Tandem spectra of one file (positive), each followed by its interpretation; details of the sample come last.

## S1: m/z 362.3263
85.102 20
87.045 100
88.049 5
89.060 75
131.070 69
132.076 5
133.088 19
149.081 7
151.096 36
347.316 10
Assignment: Ion C20H44NO4+, likely [M+NH4]+ of C20H40O4; structure open. Confidence 0.80. tR 372 s.
Ranked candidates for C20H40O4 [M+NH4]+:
  CCCCCCCCCCCCCCOCCOCCOC(C)=O (in silico) 0.12
  not listed 0.88

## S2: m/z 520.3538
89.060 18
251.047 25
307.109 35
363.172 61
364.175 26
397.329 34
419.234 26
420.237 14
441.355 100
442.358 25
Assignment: Peaks explained: 363.172 C20H28O4P+, 307.109 C16H20O4P+. Best ion formula, uncertain: C30H51NO4P+. tR 387 s.

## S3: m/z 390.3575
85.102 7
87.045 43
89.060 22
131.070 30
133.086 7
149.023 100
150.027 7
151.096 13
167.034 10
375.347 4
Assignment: Best ion formula, uncertain: C22H48NO4+. tR 393 s.

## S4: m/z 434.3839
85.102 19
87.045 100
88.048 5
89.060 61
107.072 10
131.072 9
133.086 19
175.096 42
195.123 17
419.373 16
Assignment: Main product ions: 195.123 C8H19O5+, 175.096 C8H15O4+, 87.045 C4H7O2+, 85.102 C6H13+. Ion C24H52NO5+, likely [M+NH4]+ of C24H48O5; structure open. Confidence 0.83. tR 394 s.
Ranked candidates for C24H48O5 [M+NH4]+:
  2-[2-(2-hexadecoxyethoxy)ethoxy]ethyl acetate, CCCCCCCCCCCCCCCCOCCOCCOCCOC(C)=O 0.41
  not listed 0.59

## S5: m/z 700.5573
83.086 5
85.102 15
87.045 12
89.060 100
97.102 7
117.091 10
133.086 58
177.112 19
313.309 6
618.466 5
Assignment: Main product ions: 177.112 C8H17O4+, 133.086 C6H13O3+, 89.060 C4H9O2+. Tentatively CCCCCCCCCCCCCCCCOCCOCCOCCOCCOCCOCCOCCOCCOCCOCCO or a related isomer (C36H74O11, [M+NH4]+). Class: Organooxygen compounds. Confidence 0.50. tR 396 s.
Ranked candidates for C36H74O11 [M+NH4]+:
  CCCCCCCCCCCCCCCCOCCOCCOCCOCCOCCOCCOCCOCCOCCOCCO 0.50
  not listed 0.50

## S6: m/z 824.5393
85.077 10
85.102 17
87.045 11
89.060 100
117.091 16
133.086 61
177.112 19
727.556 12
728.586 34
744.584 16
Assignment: Losses from the precursor: SO3 to 744.584. Ion C38H82NO15S+, likely [M+NH4]+ of C38H78O15S; structure open. Confidence 0.72. tR 396 s.
Ranked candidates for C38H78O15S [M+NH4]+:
  CCCCCCCCCCCCCCCCOCCOCCOCCOCCOCCOCCOCCOCCOCCOCCOCCOS(=O)(=O)O (in silico) 0.16
  not listed 0.84

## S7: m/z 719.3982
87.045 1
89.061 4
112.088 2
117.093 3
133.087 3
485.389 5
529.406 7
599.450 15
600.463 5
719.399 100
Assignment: Best ion formula, uncertain: C37H60NaO12+. A better scan would help confirm this. tR 409 s.

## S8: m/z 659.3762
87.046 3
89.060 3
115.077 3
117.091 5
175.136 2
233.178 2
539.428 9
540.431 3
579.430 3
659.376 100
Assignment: By mass alone: 117.091 C6H13O2+, 89.060 C4H9O2+. Often a marker: 89.060 (polyethylene glycol unit); isomers are possible. tR 426 s.

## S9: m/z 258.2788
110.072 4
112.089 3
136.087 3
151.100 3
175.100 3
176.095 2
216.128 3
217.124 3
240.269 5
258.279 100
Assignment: Losses from the precursor: H2O to 240.269. Best ion formula, uncertain: C16H36NO+. tR 437 s.

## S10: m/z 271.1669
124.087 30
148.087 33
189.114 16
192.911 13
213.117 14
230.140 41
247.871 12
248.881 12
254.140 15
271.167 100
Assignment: Losses from the precursor: NH3 to 254.140. Best ion formula, uncertain: C14H19N6+. This ion alone may not settle the call. tR 468 s.

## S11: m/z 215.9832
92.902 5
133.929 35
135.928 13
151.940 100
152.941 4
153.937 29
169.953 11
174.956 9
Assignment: Reads as inorganic or metal-containing ion. Confidence 0.80. tR 469 s.

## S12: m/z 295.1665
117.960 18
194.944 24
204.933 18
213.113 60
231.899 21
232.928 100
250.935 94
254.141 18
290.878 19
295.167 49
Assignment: Best ion formula, uncertain: C16H19N6+. A better scan would help confirm this. Some main peaks are unassigned, so the spectrum may be mixed. tR 472 s.

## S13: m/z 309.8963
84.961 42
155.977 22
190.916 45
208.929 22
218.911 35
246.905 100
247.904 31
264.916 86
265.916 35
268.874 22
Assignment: Reads as inorganic or metal-containing ion. Confidence 0.80. tR 472 s.

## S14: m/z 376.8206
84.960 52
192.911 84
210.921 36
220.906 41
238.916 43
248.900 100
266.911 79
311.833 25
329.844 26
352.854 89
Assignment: Reads as inorganic or metal-containing ion. Confidence 0.80. tR 475 s.

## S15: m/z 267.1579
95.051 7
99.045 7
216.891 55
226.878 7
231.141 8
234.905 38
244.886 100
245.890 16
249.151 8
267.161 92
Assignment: Best ion formula, uncertain: C15H23O4+. This spectrum alone may not be enough to confirm it. Some main peaks are unassigned, so the spectrum may be mixed. tR 494 s.

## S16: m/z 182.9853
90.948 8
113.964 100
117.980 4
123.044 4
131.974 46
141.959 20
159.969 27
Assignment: Reads as inorganic or metal-containing ion. Confidence 0.80. tR 540 s.

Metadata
Organism: Homo sapiens
Acquired on: Q Exactive
Preparation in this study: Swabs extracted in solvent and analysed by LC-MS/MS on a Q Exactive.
This injection: material: skin swab; area: left
Data set: MS Group 3 through 3
Tags: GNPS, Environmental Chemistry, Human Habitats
